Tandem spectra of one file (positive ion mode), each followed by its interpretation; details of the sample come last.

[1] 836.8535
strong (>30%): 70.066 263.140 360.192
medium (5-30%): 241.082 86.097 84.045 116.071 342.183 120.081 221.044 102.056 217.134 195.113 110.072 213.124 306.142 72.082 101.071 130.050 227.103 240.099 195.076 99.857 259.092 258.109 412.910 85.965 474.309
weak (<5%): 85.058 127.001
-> By mass alone: 130.050 C5H8NO3+, 120.081 C8H10N+, 116.071 C5H10NO2+, 110.072 C5H8N3+, 102.056 C4H8NO2+, 101.071 C4H9N2O+, 86.097 C5H12N+, 84.045 C4H6NO+, 70.066 C4H8N+. No formula scored well. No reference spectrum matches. RT = 9.1 min

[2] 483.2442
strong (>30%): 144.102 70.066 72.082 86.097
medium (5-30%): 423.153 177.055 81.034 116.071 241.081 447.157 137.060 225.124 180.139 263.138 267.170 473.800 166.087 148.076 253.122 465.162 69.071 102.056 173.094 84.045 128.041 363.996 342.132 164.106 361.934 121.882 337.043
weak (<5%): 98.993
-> By mass alone: 144.102 C7H14NO2+, 116.071 C5H10NO2+, 102.056 C4H8NO2+, 86.097 C5H12N+, 84.045 C4H6NO+, 81.034 C5H5O+, 70.066 C4H8N+, 69.071 C5H9+. No formula scored well. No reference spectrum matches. RT = 9.1 min

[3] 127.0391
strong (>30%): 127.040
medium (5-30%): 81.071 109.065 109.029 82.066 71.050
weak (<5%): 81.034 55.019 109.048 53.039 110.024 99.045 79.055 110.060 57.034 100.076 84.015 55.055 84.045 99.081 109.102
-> Composition C6H7O3+; not identified further. RT = 9.1 min

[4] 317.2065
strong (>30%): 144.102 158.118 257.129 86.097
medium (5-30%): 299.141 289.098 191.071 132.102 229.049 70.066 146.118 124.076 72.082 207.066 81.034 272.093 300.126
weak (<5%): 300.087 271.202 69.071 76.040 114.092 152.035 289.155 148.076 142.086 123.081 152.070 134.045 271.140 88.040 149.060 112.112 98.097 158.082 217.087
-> By mass alone: 158.118 C8H16NO2+, 146.118 C7H16NO2+, 144.102 C7H14NO2+, 132.102 C6H14NO2+, 124.076 C7H10NO+, 86.097 C5H12N+, 81.034 C5H5O+, 70.066 C4H8N+. No formula scored well. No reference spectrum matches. RT = 9.1 min

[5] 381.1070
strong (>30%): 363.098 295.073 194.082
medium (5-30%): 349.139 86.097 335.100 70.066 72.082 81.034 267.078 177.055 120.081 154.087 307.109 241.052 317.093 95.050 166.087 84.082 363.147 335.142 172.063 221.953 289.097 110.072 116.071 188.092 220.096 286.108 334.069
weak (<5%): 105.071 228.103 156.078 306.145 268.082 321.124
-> Neutral losses: H2O to 363.098. By mass alone: 166.087 C9H12NO2+, 154.087 C8H12NO2+, 120.081 C8H10N+, 116.071 C5H10NO2+, 110.072 C5H8N3+, 86.097 C5H12N+, 84.082 C5H10N+, 81.034 C5H5O+, 72.082 C4H10N+, 70.066 C4H8N+. Tentative formulas, best first: C12H21N4O8S+, score 0.21; C15H18ClN6O4+, score 0.16. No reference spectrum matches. RT = 9.1 min

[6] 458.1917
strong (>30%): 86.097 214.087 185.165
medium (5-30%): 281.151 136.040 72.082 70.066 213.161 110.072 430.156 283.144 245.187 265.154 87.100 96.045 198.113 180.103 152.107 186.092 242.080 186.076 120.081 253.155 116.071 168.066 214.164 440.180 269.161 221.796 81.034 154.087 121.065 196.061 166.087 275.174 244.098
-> Best ion formula, uncertain: C23H28N3O7+. Confidence 0.56. RT = 9.1 min.
Peak assignments: 283.144: C17H19N2O2+; 281.151: C14H21N2O4+; 244.098: C14H14NO3+; 214.087: C13H12NO2+; 213.161: C11H21N2O2+; 198.113: C10H16NO3+; 196.061: C9H10NO4+; 186.092: C12H12NO+; 185.165: C10H21N2O+; 180.103: C10H14NO2+; 168.066: C8H10NO3+; 166.087: C9H12NO2+; 154.087: C8H12NO2+; 152.107: C9H14NO+; 136.040: C7H6NO2+; 121.065: C8H9O+; 120.081: C8H10N+; 116.071: C5H10NO2+; 110.072: C5H8N3+; 96.045: C5H6NO+; 86.097: C5H12N+; 81.034: C5H5O+; 72.082: C4H10N+; 70.066: C4H8N+

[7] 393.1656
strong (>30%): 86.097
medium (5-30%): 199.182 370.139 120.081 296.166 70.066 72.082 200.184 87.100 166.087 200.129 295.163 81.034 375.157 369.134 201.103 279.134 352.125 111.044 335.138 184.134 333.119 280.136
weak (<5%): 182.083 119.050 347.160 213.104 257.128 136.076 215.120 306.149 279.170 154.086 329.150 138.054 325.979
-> Best ion formula, uncertain: C19H25N2O7+. Confidence 0.72. RT = 9.1 min.
Peak assignments: 375.157: C19H23N2O6+ (H2O lost); 329.150: C18H21N2O4+ (CH2O2 + H2O lost); 215.120: C13H15N2O+; 213.104: C13H13N2O+; 201.103: C12H13N2O+; 200.129: C10H18NO3+; 184.134: C10H18NO2+; 182.083: C9H12NO3+; 166.087: C9H12NO2+; 154.086: C8H12NO2+; 136.076: C8H10NO+; 120.081: C8H10N+; 119.050: C8H7O+; 111.044: C6H7O2+; 86.097: C5H12N+; 81.034: C5H5O+; 72.082: C4H10N+; 70.066: C4H8N+

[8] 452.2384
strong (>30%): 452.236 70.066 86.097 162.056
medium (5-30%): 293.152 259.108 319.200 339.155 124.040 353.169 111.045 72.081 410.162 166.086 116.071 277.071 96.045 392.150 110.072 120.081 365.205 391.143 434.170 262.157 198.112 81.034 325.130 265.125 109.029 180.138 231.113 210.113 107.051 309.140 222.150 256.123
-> By mass alone: 124.040 C6H6NO2+, 120.081 C8H10N+, 116.071 C5H10NO2+, 111.045 C6H7O2+, 110.072 C5H8N3+, 109.029 C6H5O2+, 96.045 C5H6NO+, 86.097 C5H12N+, 81.034 C5H5O+, 72.081 C4H10N+, 70.066 C4H8N+. No formula scored well. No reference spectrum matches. RT = 9.1 min

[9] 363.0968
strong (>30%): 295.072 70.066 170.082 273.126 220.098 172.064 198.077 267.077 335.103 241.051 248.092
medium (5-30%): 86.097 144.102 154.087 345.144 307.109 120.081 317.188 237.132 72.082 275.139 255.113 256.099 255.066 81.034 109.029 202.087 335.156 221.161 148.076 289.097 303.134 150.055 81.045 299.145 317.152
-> Neutral losses: CO to 335.103, C2H2O3 to 289.097. By mass alone: 170.082 C8H12NO3+, 154.087 C8H12NO2+, 144.102 C7H14NO2+, 120.081 C8H10N+, 109.029 C6H5O2+, 86.097 C5H12N+, 81.045 C4H5N2+, 81.034 C5H5O+, 72.082 C4H10N+, 70.066 C4H8N+. No formula scored well. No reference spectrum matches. RT = 9.1 min

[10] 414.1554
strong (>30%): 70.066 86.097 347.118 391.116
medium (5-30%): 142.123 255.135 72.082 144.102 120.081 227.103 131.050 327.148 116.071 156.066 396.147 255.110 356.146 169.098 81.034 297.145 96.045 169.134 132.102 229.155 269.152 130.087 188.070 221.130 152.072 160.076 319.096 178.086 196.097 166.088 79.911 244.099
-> Neutral losses: H2O to 396.147. By mass alone: 169.134 C9H17N2O+, 169.098 C8H13N2O2+, 156.066 C7H10NO3+, 144.102 C7H14NO2+, 142.123 C8H16NO+, 132.102 C6H14NO2+, 130.087 C6H12NO2+, 120.081 C8H10N+, 116.071 C5H10NO2+, 96.045 C5H6NO+, 86.097 C5H12N+, 81.034 C5H5O+, 72.082 C4H10N+, 70.066 C4H8N+. No formula scored well. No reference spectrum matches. RT = 9.1 min

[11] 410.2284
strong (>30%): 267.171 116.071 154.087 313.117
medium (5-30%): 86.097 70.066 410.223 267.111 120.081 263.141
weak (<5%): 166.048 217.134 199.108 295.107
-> By mass alone: 154.087 C8H12NO2+, 120.081 C8H10N+, 116.071 C5H10NO2+, 86.097 C5H12N+, 70.066 C4H8N+. Tentative formulas, best first: C20H32N3O6+, score 0.41. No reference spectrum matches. RT = 9.1 min

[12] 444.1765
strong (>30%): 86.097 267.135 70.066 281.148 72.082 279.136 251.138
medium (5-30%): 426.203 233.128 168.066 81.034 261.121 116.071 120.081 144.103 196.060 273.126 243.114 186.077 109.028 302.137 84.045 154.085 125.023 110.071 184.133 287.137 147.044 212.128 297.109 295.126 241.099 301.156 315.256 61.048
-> Neutral losses: C8H13NO5 to 241.099. By mass alone: 144.103 C7H14NO2+, 125.023 C6H5O3+, 120.081 C8H10N+, 116.071 C5H10NO2+, 110.071 C5H8N3+, 86.097 C5H12N+, 84.045 C4H6NO+, 81.034 C5H5O+, 70.066 C4H8N+. No formula scored well. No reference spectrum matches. RT = 9.1 min

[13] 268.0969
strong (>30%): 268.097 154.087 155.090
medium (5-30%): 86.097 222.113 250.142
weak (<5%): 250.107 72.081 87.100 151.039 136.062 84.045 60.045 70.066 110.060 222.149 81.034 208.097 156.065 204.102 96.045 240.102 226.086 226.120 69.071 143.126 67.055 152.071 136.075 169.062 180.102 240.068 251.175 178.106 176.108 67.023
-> Best ion formula, uncertain: C16H14NO3+. Another ion of the same compound would help confirm this. RT = 9.1 min

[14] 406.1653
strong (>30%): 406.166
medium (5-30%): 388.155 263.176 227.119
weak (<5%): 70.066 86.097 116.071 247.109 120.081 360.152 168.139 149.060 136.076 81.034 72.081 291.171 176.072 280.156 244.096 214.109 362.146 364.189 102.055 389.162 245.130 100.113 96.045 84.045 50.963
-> By mass alone: 168.139 C10H18NO+, 136.076 C8H10NO+, 120.081 C8H10N+, 116.071 C5H10NO2+, 102.055 C4H8NO2+, 100.113 C6H14N+, 96.045 C5H6NO+, 86.097 C5H12N+, 84.045 C4H6NO+, 81.034 C5H5O+, 72.081 C4H10N+, 70.066 C4H8N+. No formula scored well. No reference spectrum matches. RT = 9.1 min

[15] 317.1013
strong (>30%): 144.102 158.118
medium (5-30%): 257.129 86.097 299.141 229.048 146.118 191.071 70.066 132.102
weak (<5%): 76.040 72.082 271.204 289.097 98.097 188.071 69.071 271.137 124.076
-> By mass alone: 158.118 C8H16NO2+, 146.118 C7H16NO2+, 144.102 C7H14NO2+, 132.102 C6H14NO2+, 86.097 C5H12N+, 70.066 C4H8N+. No formula scored well. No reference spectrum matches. RT = 9.1 min

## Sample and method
Source given for the study: cereal vinegar sediment (food)
Mass spectrometer: Q Exactive HF-X
Preparation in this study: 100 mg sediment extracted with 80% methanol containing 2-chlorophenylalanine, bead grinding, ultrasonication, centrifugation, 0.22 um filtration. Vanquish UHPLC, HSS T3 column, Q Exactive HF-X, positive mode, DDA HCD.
Method: positive mode, HSS T3, Q Exactive HF-X
Material: cereal vinegar sediment
Extract: 80% methanol
Project: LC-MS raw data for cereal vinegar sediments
